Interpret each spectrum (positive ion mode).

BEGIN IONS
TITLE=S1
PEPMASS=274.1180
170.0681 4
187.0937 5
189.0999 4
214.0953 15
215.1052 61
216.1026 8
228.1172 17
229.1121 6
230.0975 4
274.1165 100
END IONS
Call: Ion C14H16N3O3+, likely [M+H]+ of C14H15N3O3; structure open. RT 45 s.

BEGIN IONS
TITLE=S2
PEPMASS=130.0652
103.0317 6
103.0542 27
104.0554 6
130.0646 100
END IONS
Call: The ion is C9H8N+. This scan alone may not settle the call. RT 54 s.
Peaks: 103.0542 C8H7+ (loss of HCN) | 130.0646 C9H8N+ (precursor)

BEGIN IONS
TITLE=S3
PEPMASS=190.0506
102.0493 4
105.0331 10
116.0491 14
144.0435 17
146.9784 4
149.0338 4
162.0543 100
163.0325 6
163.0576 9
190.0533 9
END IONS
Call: Likely Kynurenic acid, O=C(O)c1cc(=O)c2ccccc2[nH]1 (C10H7NO3, [M+H]+). RT 77 s.
Candidates for C10H7NO3 [M+H]+, with the chance of each: Kynurenic acid, O=C(O)c1cc(=O)c2ccccc2[nH]1 77% | 8-hydroxy-2-quinolinecarboxylic acid, O=C(O)c1ccc2cccc(O)c2n1 5% | none of these 18%
Peaks: 105.0331 C7H5O+ (loss of C3H3NO2) | 116.0491 C8H6N+ (loss of C2H2O3) | 144.0435 C9H6NO+ (loss of CH2O2) | 162.0543 C9H8NO2+ (loss of CO)

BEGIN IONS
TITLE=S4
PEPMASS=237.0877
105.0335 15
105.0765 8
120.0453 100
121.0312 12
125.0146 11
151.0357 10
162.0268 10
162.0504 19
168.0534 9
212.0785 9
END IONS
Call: Best ion formula, uncertain: C11H13N2O4+. This scan alone may not settle the call. RT 87 s.

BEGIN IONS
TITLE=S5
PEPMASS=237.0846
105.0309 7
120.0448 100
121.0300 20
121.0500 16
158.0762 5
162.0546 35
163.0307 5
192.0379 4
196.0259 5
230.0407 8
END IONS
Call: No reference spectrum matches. Formula candidates: C11H13N2O4+ (41% of fragment height). RT 93 s.

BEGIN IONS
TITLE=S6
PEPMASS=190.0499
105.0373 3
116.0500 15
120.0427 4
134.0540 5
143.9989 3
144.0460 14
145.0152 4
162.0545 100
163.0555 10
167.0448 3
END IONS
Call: Ion C10H8NO3+, likely [M+H]+ of C10H7NO3; structure open. This scan alone may not settle the call. RT 94 s.
Candidates for C10H7NO3 [M+H]+, with the chance of each: Kynurenic acid, O=C(O)c1cc(=O)c2ccccc2[nH]1 23% | 8-hydroxy-2-quinolinecarboxylic acid, O=C(O)c1ccc2cccc(O)c2n1 6% | none of these 71%
Peaks: 116.0500 C8H6N+ (loss of C2H2O3) | 162.0545 C9H8NO2+ (loss of CO)

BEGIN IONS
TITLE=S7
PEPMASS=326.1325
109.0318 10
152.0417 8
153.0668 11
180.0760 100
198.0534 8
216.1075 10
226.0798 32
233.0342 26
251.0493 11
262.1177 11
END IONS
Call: Best ion formula, uncertain: C14H20N3O6+. RT 145 s.
Peaks: 180.0760 C8H10N3O2+ (loss of C6H10O4) | 198.0534 C12H8NO2+ (loss of C2H12N2O4) | 262.1177 C13H16N3O3+ (loss of CH2O2 + H2O)

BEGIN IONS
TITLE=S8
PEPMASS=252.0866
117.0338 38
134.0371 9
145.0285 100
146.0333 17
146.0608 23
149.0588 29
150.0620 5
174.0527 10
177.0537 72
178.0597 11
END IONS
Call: Tentatively N-feruloylglycine, COc1cc(C=CC(=O)NCC(=O)O)ccc1O (C12H13NO5, [M+H]+). RT 149 s.
Candidates for C12H13NO5 [M+H]+, with the chance of each: N-feruloylglycine, COc1cc(C=CC(=O)NCC(=O)O)ccc1O 59% | none of these 41%
Peaks: 117.0338 C8H5O+ (loss of C4H9NO4) | 145.0285 C9H5O2+ (loss of C3H9NO3) | 146.0608 C9H8NO+ (loss of C3H6O4) | 149.0588 C9H9O2+ (loss of C3H5NO3) | 177.0537 C10H9O3+ (loss of C2H5NO2)

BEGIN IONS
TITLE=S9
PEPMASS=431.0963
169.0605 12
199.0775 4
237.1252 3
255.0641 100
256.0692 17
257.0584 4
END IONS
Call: Best ion formula, uncertain: C21H19O10+. This scan alone may not settle the call. RT 171 s.
Peaks: 255.0641 C15H11O4+ (loss of C6H8O6)

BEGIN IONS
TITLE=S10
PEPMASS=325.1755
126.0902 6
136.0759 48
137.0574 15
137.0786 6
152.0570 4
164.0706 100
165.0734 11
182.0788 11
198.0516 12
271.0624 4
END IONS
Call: Best ion formula, uncertain: C16H25N2O5+. This spectrum alone may not be enough to confirm it. RT 183 s.
Peaks: 126.0902 C7H12NO+ (loss of C9H13NO4) | 136.0759 C8H10NO+ (loss of C8H15NO4) | 164.0706 C9H10NO2+ (loss of C7H15NO3) | 198.0516 C9H10O5+•

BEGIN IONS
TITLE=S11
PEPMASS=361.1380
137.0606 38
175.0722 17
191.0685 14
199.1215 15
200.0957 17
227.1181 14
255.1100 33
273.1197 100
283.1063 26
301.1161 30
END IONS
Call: Ion C18H21N2O6+, likely [M+H]+ of C18H20N2O6; structure open. RT 185 s.

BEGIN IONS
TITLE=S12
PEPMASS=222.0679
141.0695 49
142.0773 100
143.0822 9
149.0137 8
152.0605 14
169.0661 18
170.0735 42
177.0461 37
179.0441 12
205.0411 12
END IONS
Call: Best ion formula, uncertain: C12H13ClNO+. This spectrum alone may not be enough to confirm it. RT 186 s.
Peaks: 141.0695 C11H9+ (loss of CH4ClNO) | 142.0773 C11H10+• | 177.0461 C11H10Cl+ (loss of CH3NO) | 205.0411 C12H10ClO+ (loss of NH3)

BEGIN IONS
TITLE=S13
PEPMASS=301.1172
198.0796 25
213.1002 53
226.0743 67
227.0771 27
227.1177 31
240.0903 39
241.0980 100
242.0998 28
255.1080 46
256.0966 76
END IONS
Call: Ion C16H17N2O4+, likely [M+H]+ of C16H16N2O4; structure open. RT 200 s.
Peaks: 198.0796 C12H10N2O+• | 226.0743 C13H10N2O2+• | 227.1177 C14H15N2O+ (loss of C2H2O3) | 240.0903 C14H12N2O2+• | 241.0980 C14H13N2O2+ (loss of C2H4O2) | 256.0966 C15H14NO3+ (loss of CH3NO)

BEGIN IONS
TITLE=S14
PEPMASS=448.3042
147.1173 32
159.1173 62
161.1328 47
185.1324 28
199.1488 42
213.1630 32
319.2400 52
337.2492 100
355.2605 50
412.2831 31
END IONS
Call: The ion is C26H42NO5+. Class: Steroids and steroid derivatives. RT 266 s.
Peaks: 147.1173 C11H15+ | 159.1173 C12H15+ | 161.1328 C12H17+ | 185.1324 C14H17+ | 199.1488 C15H19+ | 213.1630 C16H21+ | 319.2400 C24H31+ (loss of C2H11NO5) | 355.2605 C24H35O2+ (loss of C2H7NO3) | 412.2831 C26H38NO3+ (loss of 2 H2O)

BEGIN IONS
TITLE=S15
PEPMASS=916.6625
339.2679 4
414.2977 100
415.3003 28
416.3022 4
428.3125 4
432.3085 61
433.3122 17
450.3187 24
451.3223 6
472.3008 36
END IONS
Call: Best ion formula, uncertain: C52H90N3O10+. Another ion of the same compound would help confirm this. RT 305 s.
Peaks: 339.2679 C24H35O+

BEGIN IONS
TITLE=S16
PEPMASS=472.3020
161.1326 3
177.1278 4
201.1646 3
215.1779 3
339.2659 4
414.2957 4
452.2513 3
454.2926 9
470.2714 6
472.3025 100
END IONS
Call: Best ion formula, uncertain: C28H42NO5+. RT 313 s.
Peaks: 161.1326 C12H17+ | 177.1278 C12H17O+ | 201.1646 C15H21+ | 215.1779 C16H23+ | 339.2659 C24H35O+ (loss of C4H7NO4) | 454.2926 C28H40NO4+ (loss of H2O) | 472.3025 C28H42NO5+ (precursor)

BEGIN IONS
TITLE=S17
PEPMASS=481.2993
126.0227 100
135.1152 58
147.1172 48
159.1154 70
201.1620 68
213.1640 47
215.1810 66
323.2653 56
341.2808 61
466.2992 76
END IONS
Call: Best ion formula, uncertain: C27H45O5S+. This scan alone may not settle the call. RT 315 s.
Peaks: 147.1172 C11H15+ | 159.1154 C12H15+ | 201.1620 C15H21+ | 213.1640 C16H21+ | 215.1810 C13H27S+ | 341.2808 C24H37O+ (loss of C3H8O4S)

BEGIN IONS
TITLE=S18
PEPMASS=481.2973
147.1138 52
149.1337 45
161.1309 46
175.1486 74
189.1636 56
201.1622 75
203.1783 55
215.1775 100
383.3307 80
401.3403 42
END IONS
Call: Best ion formula, uncertain: C27H45O5S+. RT 319 s.
Peaks: 175.1486 C13H19+ | 189.1636 C14H21+ | 201.1622 C15H21+ | 203.1783 C15H23+ | 215.1775 C16H23+ | 383.3307 C27H43O+ (loss of H2O4S) | 401.3403 C27H45O2+ (loss of SO3)

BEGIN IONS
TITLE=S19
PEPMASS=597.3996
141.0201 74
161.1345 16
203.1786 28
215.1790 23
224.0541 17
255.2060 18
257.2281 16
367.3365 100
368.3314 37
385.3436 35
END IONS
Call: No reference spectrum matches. Formula: undetermined. RT 333 s.

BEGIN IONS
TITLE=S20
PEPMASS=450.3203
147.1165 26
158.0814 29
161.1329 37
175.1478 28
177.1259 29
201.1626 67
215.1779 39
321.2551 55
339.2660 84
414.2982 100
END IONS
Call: Likely Glycoursodeoxycholic acid, CC(CCC(=O)NCC(=O)O)C1CCC2C3C(O)CC4CC(O)CCC4(C)C3CCC12C (C26H43NO5, [M+H]+). Class: Steroids and steroid derivatives. RT 373 s.
Candidates for C26H43NO5 [M+H]+, with the chance of each: Glycoursodeoxycholic acid, CC(CCC(=O)NCC(=O)O)C1CCC2C3C(O)CC4CC(O)CCC4(C)C3CCC12C 84% | glycodeoxycholic acid, CC(CCC(=O)NCC(=O)O)C1CCC2C3CCC4CC(O)CCC4(C)C3CC(O)C12C 3% | none of these 13%
Peaks: 147.1165 C11H15+ | 158.0814 C7H12NO3+ (piece *C(C)CCC(=O)NCC(=O)O) | 161.1329 C12H17+ | 175.1478 C13H19+ | 177.1259 C12H17O+ | 201.1626 C15H21+ | 215.1779 C16H23+ | 321.2551 C24H33+ (loss of C2H11NO5) | 339.2660 C24H35O+ (loss of C2H9NO4) | 414.2982 C26H40NO3+ (loss of 2 H2O)

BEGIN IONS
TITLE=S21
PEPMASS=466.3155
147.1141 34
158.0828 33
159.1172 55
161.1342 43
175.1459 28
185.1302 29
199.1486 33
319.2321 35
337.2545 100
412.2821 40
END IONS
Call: Best ion formula, uncertain: C26H44NO6+. This scan alone may not settle the call. RT 405 s.

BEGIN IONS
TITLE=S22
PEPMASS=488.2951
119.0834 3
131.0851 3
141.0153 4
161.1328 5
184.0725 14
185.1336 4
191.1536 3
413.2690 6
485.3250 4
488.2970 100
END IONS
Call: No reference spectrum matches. Formula: undetermined. By mass alone: 161.1328 C12H17+, 131.0851 C10H11+. RT 410 s.

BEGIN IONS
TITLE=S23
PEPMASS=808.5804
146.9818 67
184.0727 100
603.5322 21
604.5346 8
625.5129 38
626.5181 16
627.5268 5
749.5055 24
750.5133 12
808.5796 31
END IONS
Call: Likely the lipid PC 38:5 (C46H82NO8P, [M+H]+). This scan alone may not settle the call. RT 415 s.
Peaks: 603.5322 C39H71O4+ | 749.5055 C43H74O8P+ (loss of C3H9N) | 750.5133 C43H75O8P+• | 808.5796 C46H83NO8P+ (precursor)

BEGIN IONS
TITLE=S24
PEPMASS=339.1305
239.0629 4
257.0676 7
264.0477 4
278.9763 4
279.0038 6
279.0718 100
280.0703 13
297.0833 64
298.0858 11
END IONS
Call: Best ion formula, uncertain: C17H18F3N2O2+. RT 424 s.
Candidates for C17H17F3N2O2 [M+H]+, with the chance of each: Cc1c(Nc2ncccc2C(=O)OC(C)C)cccc1C(F)(F)F 24% | none of these 76%
Peaks: 239.0629 C11H9F2N2O2+ (loss of C6H9F) | 279.0718 C14H10F3N2O+ (loss of C3H8O) | 280.0703 C15H11F3O2+• | 297.0833 C14H12F3N2O2+ (loss of C3H6)

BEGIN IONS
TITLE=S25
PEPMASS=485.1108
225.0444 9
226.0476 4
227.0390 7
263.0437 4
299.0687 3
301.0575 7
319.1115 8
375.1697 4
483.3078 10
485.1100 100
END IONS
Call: The ion is C23H21F3N2NaO3S+. Another ion of the same compound would help confirm this. RT 428 s.

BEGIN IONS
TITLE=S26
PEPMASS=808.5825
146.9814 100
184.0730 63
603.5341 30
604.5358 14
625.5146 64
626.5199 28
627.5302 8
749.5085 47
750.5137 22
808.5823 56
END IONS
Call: The ion is C46H83NO8P+. This scan alone may not settle the call. RT 435 s.
Peaks: 603.5341 C39H71O4+ | 627.5302 C41H71O4+ (loss of C5H12NO4P) | 749.5085 C43H74O8P+ (loss of C3H9N) | 808.5823 C46H83NO8P+ (precursor)

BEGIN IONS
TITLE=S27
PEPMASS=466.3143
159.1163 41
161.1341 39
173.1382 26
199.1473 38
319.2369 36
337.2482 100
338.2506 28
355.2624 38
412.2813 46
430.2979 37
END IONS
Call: The ion is C26H44NO6+. This scan alone may not settle the call. RT 436 s.

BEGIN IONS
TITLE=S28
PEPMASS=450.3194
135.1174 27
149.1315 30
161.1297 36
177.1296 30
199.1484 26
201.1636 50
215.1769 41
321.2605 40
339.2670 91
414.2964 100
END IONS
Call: Likely Glycoursodeoxycholic acid, CC(CCC(=O)NCC(=O)O)C1CCC2C3C(O)CC4CC(O)CCC4(C)C3CCC12C (C26H43NO5, [M+H]+). RT 439 s.
Candidates for C26H43NO5 [M+H]+, with the chance of each: Glycoursodeoxycholic acid, CC(CCC(=O)NCC(=O)O)C1CCC2C3C(O)CC4CC(O)CCC4(C)C3CCC12C 81% | glycodeoxycholic acid, CC(CCC(=O)NCC(=O)O)C1CCC2C3CCC4CC(O)CCC4(C)C3CC(O)C12C 3% | none of these 16%
Peaks: 135.1174 C10H15+ | 149.1315 C11H17+ | 199.1484 C15H19+ | 201.1636 C15H21+ | 339.2670 C24H35O+ (loss of C2H9NO4) | 414.2964 C26H40NO3+ (loss of 2 H2O)

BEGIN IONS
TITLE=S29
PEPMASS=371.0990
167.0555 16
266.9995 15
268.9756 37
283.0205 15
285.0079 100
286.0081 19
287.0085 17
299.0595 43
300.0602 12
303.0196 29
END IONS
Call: Likely siloxane background ion. RT 463 s.

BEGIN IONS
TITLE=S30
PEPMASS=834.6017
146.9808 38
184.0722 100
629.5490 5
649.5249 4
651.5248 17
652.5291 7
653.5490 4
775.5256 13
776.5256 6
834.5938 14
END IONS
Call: Ion C48H85NO8P+, likely [M+H]+ of C48H84NO8P; structure open. Class: Glycerophospholipids. This scan alone may not settle the call. RT 470 s.
Peaks: 629.5490 C41H73O4+ | 775.5256 C45H76O8P+ (loss of C3H9N) | 776.5256 C44H75NO8P+ (loss of C4H10) | 834.5938 C48H85NO8P+ (precursor)

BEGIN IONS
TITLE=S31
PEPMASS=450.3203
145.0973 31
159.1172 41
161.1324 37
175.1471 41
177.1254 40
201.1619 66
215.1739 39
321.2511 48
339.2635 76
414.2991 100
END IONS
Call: The ion is C26H44NO5+. This scan alone may not settle the call. RT 471 s.

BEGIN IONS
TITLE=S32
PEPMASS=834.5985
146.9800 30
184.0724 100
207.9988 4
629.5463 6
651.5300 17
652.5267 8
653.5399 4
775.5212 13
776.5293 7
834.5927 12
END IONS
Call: Ion C48H85NO8P+, likely [M+H]+ of C48H84NO8P; structure open. This scan alone may not settle the call. RT 471 s.
Peaks: 629.5463 C41H73O4+ | 775.5212 C45H76O8P+ (loss of C3H9N)

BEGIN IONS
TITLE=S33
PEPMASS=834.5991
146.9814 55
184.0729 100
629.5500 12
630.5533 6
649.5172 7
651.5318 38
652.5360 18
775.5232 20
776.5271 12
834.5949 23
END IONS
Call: Likely the lipid PC 40:6 (C48H84NO8P, [M+H]+). This scan alone may not settle the call. RT 483 s.
Peaks: 629.5500 C41H73O4+ | 630.5533 C37H77NO4P+ | 775.5232 C45H76O8P+ (loss of C3H9N) | 834.5949 C48H85NO8P+ (precursor)

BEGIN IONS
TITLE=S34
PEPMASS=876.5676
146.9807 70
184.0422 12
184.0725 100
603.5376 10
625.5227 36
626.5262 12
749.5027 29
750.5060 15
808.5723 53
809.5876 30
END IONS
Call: Best ion formula, uncertain: C47H84NNaO10P+. Another ion of the same compound would help confirm this. RT 488 s.
Peaks: 146.9807 C2H5NaO4P+ | 809.5876 C46H84NO8P+•

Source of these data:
Source given for the study: animalia
MS platform: maXis
Preparation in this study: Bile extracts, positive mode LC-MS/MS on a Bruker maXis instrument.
Method: positive mode LC-MS/MS, maXis
Material: bile
Title: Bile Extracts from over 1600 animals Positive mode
Keywords: Bile Acids, Animals, Bile Salts
